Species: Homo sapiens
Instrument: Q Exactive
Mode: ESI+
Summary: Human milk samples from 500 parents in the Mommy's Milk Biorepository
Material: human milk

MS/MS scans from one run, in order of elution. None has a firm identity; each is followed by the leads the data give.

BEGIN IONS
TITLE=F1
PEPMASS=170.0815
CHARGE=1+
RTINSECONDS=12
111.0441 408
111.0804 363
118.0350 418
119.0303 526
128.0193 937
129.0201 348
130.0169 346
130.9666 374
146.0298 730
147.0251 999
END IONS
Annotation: Best ion formula, uncertain: C8H12NO3+. Some main peaks are unassigned, so the spectrum may be mixed.

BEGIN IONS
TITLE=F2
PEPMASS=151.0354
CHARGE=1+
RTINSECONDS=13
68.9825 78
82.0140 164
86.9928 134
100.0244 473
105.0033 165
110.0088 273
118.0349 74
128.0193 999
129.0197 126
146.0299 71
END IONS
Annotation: Likely magnesium adduct ion: MgC5H7N2O2+.

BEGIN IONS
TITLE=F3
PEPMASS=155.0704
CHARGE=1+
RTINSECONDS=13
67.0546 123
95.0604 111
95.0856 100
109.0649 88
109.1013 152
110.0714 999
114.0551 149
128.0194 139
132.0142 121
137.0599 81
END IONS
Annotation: Best ion formula, uncertain: C8H11O3+.
